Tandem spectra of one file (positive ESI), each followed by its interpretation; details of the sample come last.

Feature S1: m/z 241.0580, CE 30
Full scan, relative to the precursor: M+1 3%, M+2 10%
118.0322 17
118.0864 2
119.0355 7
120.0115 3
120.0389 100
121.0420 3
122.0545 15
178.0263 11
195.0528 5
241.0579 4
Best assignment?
Tentative composition C7H15N2O3S2+. What was isolated is the M+2 isotope of that ion. Retention 5.8 min.

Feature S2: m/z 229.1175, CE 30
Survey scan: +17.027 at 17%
70.0658 13 C4H8N+
72.0814 6 C4H10N+
84.0449 4 C4H6NO+
84.0813 15 C5H10N+
86.0969 6 C5H12N+
99.0919 4 C5H11N2+
104.0442 9
116.0707 13 C5H10NO2+
118.9894 4
132.0113 9
150.0492 12
165.1020 32 C9H13N2O+ loss of CH2O2 + H2O
181.0970 6 C9H13N2O2+ loss of CH4O2
183.0914 24
183.1125 100 C9H15N2O2+ loss of CH2O2
184.1077 16
184.1160 11
209.0918 5
211.1070 4 C10H15N2O3+ loss of H2O
227.1032 15
227.1385 43
229.1175 17 C10H17N2O4+ (precursor)
What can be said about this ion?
Tentative composition C10H17N2O4+. Class: Carboxylic acids and derivatives. Retention 5.8 min.

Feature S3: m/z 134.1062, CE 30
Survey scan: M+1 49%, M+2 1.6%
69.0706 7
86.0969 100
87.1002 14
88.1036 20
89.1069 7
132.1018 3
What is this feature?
Small ions: 86.0969 C5H12N+, 69.0706 C5H9+. Commonly read as 86.0969 (leucine or isoleucine immonium), though other structures fit. Formula: undetermined. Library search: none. Retention 5.8 min.

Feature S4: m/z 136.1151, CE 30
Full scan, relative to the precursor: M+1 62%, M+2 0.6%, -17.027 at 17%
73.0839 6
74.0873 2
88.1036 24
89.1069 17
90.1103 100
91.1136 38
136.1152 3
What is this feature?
Mass differences fit CH2O2 to 90.1103. Formula: undetermined. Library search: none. Retention 5.8 min.

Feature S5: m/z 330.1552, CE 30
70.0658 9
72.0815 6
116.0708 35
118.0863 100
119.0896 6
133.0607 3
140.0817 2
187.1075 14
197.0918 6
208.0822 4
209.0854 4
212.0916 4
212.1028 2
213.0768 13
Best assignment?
Small ions: 118.0863 C5H12NO2+, 116.0708 C5H10NO2+, 72.0815 C4H10N+, 70.0658 C4H8N+. Ranked ion formulas (unconfirmed): C15H24NO7+ 0.24. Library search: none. The spectrum may be mixed. Retention 5.8 min.

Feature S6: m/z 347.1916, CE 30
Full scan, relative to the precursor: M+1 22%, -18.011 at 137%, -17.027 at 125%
70.0658 6 C4H8N+
72.0815 14 C4H10N+
84.0813 9 C5H10N+
86.0969 65 C5H12N+
110.0714 6 C5H8N3+
116.0707 9 C5H10NO2+
118.0864 100 C5H12NO2+
119.0897 6
122.0271 7
129.1022 14 C6H13N2O+
130.0863 4 C6H12NO2+
132.1019 47 C6H14NO2+
133.1053 5
138.0549 4
185.1646 4 C10H21N2O+
194.0784 5
199.0711 72 C8H11N2O4+
200.0746 5
201.1236 5 C9H17N2O3+
216.0977 9 C8H14N3O4+
226.0507 4
230.0954 19
Identity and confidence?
Tentative composition C14H27N4O6+. Retention 5.8 min.

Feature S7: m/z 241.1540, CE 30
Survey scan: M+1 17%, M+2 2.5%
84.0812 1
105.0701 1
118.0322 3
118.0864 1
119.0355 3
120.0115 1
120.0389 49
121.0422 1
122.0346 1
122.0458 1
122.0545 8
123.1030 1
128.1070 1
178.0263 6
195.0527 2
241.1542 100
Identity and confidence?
Tentative composition C12H21N2O3+. This scan alone may not settle the call. Retention 5.8 min.

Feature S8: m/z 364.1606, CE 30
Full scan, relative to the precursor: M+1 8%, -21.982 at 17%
70.0658 26 C4H8N+
84.0448 3
86.0969 3
110.0715 32 C5H8N3+
118.0864 9 C5H12NO2+
132.1018 2
146.0269 2
156.0766 100 C6H10N3O2+
157.0798 6
181.0969 43 C9H13N2O2+
182.1003 4
191.0812 8 C10H11N2O2+
209.0918 18 C10H13N2O3+
212.0949 3
235.1185 2
253.1291 3
346.1509 2
364.1609 28 C16H22N5O5+ (precursor)
Annotation?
Likely formula C16H21N5O5 ([M+H]+, ion C16H22N5O5+). Class: Polypeptides. Retention 5.8 min.
Structure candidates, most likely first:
- O=C1CCC(C(=O)N2CCCC2C(=O)NC(Cc2cnc[nH]2)C(=O)O)N1 as [M+H]+ (in silico), p=17%
- NC(CCC(=O)O)C(=O)N1CCCC1C(=O)NC(Cc1cnc[nH]1)C(=O)O as [M+H-H2O]+, p=8%
- O=C1CCC(C(=O)NC(CC2C=NC=N2)C(=O)N2CCCC2C(=O)O)N1 as [M+H]+, p=3%
- other, p=72%

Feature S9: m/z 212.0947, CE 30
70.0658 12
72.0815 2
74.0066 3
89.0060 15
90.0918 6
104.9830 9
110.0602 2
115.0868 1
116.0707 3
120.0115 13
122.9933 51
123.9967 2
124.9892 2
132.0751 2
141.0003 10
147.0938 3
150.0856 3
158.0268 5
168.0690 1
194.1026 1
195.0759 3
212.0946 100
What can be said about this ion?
Tentative composition C7H18NO4S+. The call may need more than this one scan. The spectrum may be mixed. Retention 5.8 min.

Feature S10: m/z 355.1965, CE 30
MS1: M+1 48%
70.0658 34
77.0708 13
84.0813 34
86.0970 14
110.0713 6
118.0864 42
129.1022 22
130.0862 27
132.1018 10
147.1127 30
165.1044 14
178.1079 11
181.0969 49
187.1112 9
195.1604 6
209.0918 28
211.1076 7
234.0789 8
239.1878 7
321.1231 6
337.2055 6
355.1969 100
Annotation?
Small ions: 147.1127 C6H15N2O2+, 132.1018 C6H14NO2+, 130.0862 C6H12NO2+, 129.1022 C6H13N2O+, 118.0864 C5H12NO2+, 110.0713 C5H8N3+, 86.0970 C5H12N+, 84.0813 C5H10N+, 77.0708 C2H9N2O+, 70.0658 C4H8N+. Commonly read as 86.0970 (leucine or isoleucine immonium), 84.0813 (lysine or pipecolate immonium), 70.0658 (proline immonium), though other structures fit. Formula: undetermined. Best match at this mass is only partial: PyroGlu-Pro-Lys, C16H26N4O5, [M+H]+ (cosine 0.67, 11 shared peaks). Retention 5.8 min.

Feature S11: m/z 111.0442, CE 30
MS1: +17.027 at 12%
55.0187 3
55.0551 74 C4H7+ loss of C2O2
56.0503 4
56.0584 4
65.0393 16 C5H5+ loss of CH2O2
69.0342 18 C4H5O+ loss of C2H2O
69.0454 19
69.0705 3
70.0658 7
82.0418 3
82.0656 3
83.0497 100 C5H7O+ loss of CO
84.0531 7
84.0813 3
93.0451 8
94.0404 5
95.0243 47
95.0607 3
109.0761 6
111.0443 29 C6H7O2+ (precursor)
What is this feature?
Tentative composition C6H7O2+. The call may need more than this one scan. Retention 5.8 min.
Structure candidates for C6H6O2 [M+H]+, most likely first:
- 2-Furanacetaldehyde, O=CCc1ccco1, p=28%
- Hydroquinone, Oc1ccc(O)cc1, p=4%
- Resorcinol, Oc1cccc(O)c1, p=3%
- other, p=65%

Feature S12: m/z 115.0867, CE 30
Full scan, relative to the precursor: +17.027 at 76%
68.0502 4
69.0706 10
70.0658 100 C4H8N+ loss of CH3NO
71.0692 3
72.0814 5 C4H10N+ loss of HNCO
97.0652 3
97.0764 4
98.0603 2
113.0541 5
113.1076 2
115.0867 20 C5H11N2O+ (precursor)
Annotation?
Likely formula C5H10N2O ([M+H]+, ion C5H11N2O+). Class: Carboxylic acids and derivatives. Retention 5.8 min.
Structure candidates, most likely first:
- 3-aminopiperidin-2-one, NC1CCCNC1=O as [M+H]+, p=27%
- prolinamide, NC(=O)C1CCCN1 as [M+H]+, p=6%
- Ornithine, NCCCC(N)C(=O)O as [M+H-H2O]+, p=5%
- other, p=62%

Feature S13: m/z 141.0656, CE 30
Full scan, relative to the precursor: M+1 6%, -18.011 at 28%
81.0453 16 C4H5N2+ loss of C2H4O2
95.0608 7 C5H7N2+ loss of CH2O2
123.0553 100 C6H7N2O+ loss of H2O
124.0586 8
139.0977 2
141.0656 28 C6H9N2O2+ (precursor)
What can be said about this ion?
Tentatively imidazole propionate, O=C(O)CCc1c[nH]cn1 (C6H8N2O2, [M+H]+). Class: Azoles. Retention 5.8 min.
Structure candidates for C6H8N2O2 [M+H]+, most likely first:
- imidazole propionate, O=C(O)CCc1c[nH]cn1, p=53%
- 2-(1,2-dihydropyrazin-2-yl)acetic acid, O=C(O)CC1C=NC=CN1, p=5%
- other, p=42%

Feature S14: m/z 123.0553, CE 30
59.0685 2
61.0114 2
62.0838 2
75.0915 4
76.0948 47
78.9676 4
81.0453 72 C4H5N2+ loss of C2H2O
82.0486 3
89.0060 3
90.0138 3
95.0608 36 C5H7N2+ loss of CO
96.0641 2
121.0842 7
123.0553 100 C6H7N2O+ (precursor)
What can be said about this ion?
Likely formula C6H6N2O ([M+H]+, ion C6H7N2O+). This scan alone may not settle the call. Retention 5.8 min.
Structure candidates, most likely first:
- 2-Acetylpyrazine, CC(=O)c1cnccn1 as [M+H]+, p=47%
- imidazole propionate, O=C(O)CCc1c[nH]cn1 as [M+H-H2O]+, p=4%
- other, p=49%

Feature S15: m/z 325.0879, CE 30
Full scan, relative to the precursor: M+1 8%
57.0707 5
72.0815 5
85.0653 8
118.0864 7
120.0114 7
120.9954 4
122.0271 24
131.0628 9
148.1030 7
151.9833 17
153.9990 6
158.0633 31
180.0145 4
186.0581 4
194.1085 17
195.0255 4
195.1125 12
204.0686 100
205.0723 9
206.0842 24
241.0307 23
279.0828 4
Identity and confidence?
Ranked ion formulas (unconfirmed): C11H21N2O5S2+ 0.68. If right, neutral C11H20N2O5S2, [M+H]+. Assuming C11H21N2O5S2+: main product ions: 241.0307 C6H13N2O4S2+, 206.0842 C8H16NO3S+, 204.0686 C8H14NO3S+, 195.1125 C10H15N2O2+, 186.0581 C8H12NO2S+, 158.0633 C7H12NOS+, 153.9990 C3H8NO2S2+, 151.9833 C3H6NO2S2+, 122.0271 C3H8NO2S+, 120.9954 C3H5O3S+, 120.0114 C3H6NO2S+, 118.0864 C5H12NO2+, 85.0653 C5H9O+, 72.0815 C4H10N+, 57.0707 C4H9+. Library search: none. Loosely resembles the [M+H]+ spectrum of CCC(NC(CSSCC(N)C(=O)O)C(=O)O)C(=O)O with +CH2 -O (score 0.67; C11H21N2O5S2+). Retention 5.8 min.

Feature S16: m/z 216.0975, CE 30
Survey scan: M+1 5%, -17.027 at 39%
53.0395 4 C4H5+
57.0707 4
70.0658 8 C4H8N+
72.0815 5 C4H10N+
74.0607 8 C3H8NO+
95.0495 6 C6H7O+
105.0450 4
116.0707 29 C5H10NO2+
120.0115 3
125.0345 8 C5H5N2O2+ loss of C3H9NO2
126.0034 9
126.0549 3
129.0658 12 C5H9N2O2+ loss of C3H5NO2
141.0003 29
142.0038 4
157.0606 28 C6H9N2O3+ loss of C2H5NO
158.0268 16
171.0762 3
181.0605 10 C8H9N2O3+ loss of H2O + NH3
199.0710 100 C8H11N2O4+ loss of NH3
200.0746 10
214.0800 9
Identity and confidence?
Likely formula C8H13N3O4 ([M+H]+, ion C8H14N3O4+). Retention 5.8 min.

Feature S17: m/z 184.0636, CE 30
70.0658 3
86.0970 3
94.0655 5
104.1073 73 C5H14NO+ loss of SO3
105.1106 4
136.0755 5
139.0865 3
139.0979 2
140.0704 9
141.0643 5
156.0878 30
157.0912 2
165.0655 2
165.1020 2
182.0811 3
182.0923 2
184.0636 100 C5H14NO4S+ (precursor)
Best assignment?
Tentatively choline sulfate, C[N+](C)(C)CCOS(=O)(=O)[O-] (C5H13NO4S, [M+H]+). Retention 5.8 min.
Structure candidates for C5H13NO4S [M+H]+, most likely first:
- choline sulfate, C[N+](C)(C)CCOS(=O)(=O)[O-], p=52%
- other, p=48%

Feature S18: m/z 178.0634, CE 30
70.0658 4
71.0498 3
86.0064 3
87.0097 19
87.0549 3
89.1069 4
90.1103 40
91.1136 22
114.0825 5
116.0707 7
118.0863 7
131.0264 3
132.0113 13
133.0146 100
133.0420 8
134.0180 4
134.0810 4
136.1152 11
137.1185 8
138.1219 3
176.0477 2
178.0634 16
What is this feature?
Small ions: 118.0863 C5H12NO2+, 116.0707 C5H10NO2+. Formula: undetermined. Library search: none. Retention 5.9 min.

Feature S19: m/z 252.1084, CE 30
70.0658 3
110.0714 69 C5H8N3+
116.0707 8 C5H10NO2+
134.0269 3
138.0660 4 C6H8N3O+
156.0766 10 C6H10N3O2+ loss of C4H4N2O
166.0609 3
176.0373 4
189.0767 6 C9H9N4O+ loss of CH5NO2
190.0608 13 C9H8N3O2+ loss of CH6N2O
193.0717 3
207.0585 3
207.0873 6 C9H11N4O2+ loss of CH3NO
210.0579 5
217.0716 16 C10H9N4O2+ loss of H2O + NH3
218.0558 7
224.1136 4
235.0821 100 C10H11N4O3+ loss of NH3
235.1184 32
236.0372 3
236.0858 11
252.1086 44 C10H14N5O3+ (precursor)
Which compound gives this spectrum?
Likely formula C10H13N5O3 ([M+H]+, ion C10H14N5O3+). Class: Carboxylic acids and derivatives. Retention 5.8 min.
Structure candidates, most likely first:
- NC(=O)CC1NC(=O)C(Cc2cnc[nH]2)NC1=O as [M+H]+ (in silico), p=20%
- Asparaginyl-Histidine, NC(=O)CC(N)C(=O)NC(Cc1c[nH]cn1)C(=O)O as [M+H-H2O]+, p=4%
- other, p=76%

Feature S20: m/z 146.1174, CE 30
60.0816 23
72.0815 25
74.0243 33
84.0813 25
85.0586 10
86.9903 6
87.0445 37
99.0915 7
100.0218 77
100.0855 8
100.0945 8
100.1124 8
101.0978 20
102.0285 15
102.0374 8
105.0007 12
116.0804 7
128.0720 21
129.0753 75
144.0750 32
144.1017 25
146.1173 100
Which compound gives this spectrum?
Tentative composition C7H16NO2+. This scan alone may not settle the call. Retention 5.9 min.

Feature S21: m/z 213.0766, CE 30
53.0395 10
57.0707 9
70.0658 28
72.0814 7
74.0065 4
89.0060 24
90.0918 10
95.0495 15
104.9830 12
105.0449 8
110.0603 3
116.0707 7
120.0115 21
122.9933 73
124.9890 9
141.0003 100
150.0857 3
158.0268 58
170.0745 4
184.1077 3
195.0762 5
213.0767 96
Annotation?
Small ions: 105.0449 C6H5N2+, 95.0495 C6H7O+, 70.0658 C4H8N+. Commonly read as 70.0658 (proline immonium), though other structures fit. Formula: undetermined. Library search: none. Retention 5.8 min.

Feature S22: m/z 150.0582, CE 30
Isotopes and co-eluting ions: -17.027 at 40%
56.0503 59 C3H6N+ loss of C2H6O2S
61.0114 16 C2H5S+ loss of C3H7NO2
69.0342 7 C4H5O+ loss of CH7NOS
72.0814 8 C4H10N+ loss of CH2O2S
74.0243 33 C2H4NO2+ loss of C3H8S
78.9676 11
79.0548 8
87.0445 12 C4H7O2+ loss of CH5NS
101.0978 8
102.0285 13
102.0375 8 C4H8NS+ loss of CH4O2
102.0552 22 C4H8NO2+ loss of CH4S
103.0545 23
103.1134 14
104.0442 48
104.0531 100 C4H10NS+ loss of CH2O2
104.1167 7
105.0565 6
107.0493 13
133.0317 76 C5H9O2S+ loss of NH3
148.1062 8
150.0584 16 C5H12NO2S+ (precursor)
Identity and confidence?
Tentatively Methionine, CSCCC(N)C(=O)O (C5H11NO2S, [M+H]+). Retention 5.9 min.
Structure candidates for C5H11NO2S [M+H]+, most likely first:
- Methionine, CSCCC(N)C(=O)O, p=61%
- other, p=39%

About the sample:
Sample origin: Mus musculus gut microbiota
Mass spectrometer: Thermo Q Exactive Orbitrap
Run details: method: HILIC positive mode; material: culture medium of fecal microbiota; treatment: 13C-inulin; dose: 4 g/L; time: 24 h; matrix: Media
Data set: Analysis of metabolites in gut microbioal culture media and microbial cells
